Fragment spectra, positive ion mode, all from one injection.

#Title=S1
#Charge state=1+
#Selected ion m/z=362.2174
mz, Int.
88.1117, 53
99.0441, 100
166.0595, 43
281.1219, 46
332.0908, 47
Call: Ion formula probably C17H32NO7+. This scan alone may not settle the call. RT = 9.7 min Energy setting: 30.

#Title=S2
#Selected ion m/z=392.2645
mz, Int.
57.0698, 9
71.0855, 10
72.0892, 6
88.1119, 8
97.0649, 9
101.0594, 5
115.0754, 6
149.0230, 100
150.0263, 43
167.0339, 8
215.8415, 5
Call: Ion formula probably C19H38NO7+. This ion alone may not settle the call. The spectrum may be mixed. RT = 9.7 min Energy setting: 30.

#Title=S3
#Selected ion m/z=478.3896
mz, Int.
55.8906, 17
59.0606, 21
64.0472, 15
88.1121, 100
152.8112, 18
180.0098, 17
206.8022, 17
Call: Ion formula probably C29H52NO4+. This scan alone may not settle the call. The spectrum may be mixed. RT = 9.6 min Energy setting: 30.

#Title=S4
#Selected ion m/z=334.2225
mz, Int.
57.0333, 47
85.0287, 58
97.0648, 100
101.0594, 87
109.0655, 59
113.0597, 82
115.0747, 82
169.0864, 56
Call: Fragment formulas: 115.0747 C6H11O2+, 113.0597 C6H9O2+, 101.0594 C5H9O2+, 97.0648 C6H9O+. C16H32NO6+; most likely C16H28O6 as [M+NH4]+. No structure assigned. The spectrum may be mixed. RT = 9.7 min Energy setting: 30.

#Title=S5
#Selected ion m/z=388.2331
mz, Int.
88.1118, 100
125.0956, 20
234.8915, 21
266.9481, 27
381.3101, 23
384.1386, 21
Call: Ion formula probably C19H34NO7+. This ion alone may not settle the call. The spectrum may be mixed. RT = 9.7 min Energy setting: 30.

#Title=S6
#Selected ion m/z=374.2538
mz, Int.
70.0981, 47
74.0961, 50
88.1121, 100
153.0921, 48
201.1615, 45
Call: Ion formula probably C19H36NO6+. This scan alone may not settle the call. The spectrum may be mixed. RT = 9.6 min Energy setting: 30.

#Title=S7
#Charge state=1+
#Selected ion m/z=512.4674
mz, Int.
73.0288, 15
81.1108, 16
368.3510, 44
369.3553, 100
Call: Ion formula probably C31H62NO4+. This scan alone may not settle the call. Much of the strong signal is not assigned to this ion. RT = 9.6 min Energy setting: 30.

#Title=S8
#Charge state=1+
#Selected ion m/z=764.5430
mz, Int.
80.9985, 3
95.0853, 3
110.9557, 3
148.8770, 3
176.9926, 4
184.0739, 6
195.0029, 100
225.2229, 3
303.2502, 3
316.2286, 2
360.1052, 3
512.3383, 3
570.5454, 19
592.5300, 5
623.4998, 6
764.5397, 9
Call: Ion formula probably C40H79NO10P+. This scan alone may not settle the call. RT = 9.6 min Energy setting: 30.

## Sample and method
Source: Caenorhabditis elegans
MS platform: Thermo Orbitrap ID-X Tribrid
Study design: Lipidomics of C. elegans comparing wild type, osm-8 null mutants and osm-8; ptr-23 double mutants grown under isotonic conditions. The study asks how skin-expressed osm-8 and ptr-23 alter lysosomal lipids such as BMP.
Time: day 1 adult
Medium: NGM plates with OP50, 51 mM NaCl
Genotype: osm-8(dr170) mutant
Material: whole worms (day 1 adults)
Method: positive mode lipidomics, C18
Study: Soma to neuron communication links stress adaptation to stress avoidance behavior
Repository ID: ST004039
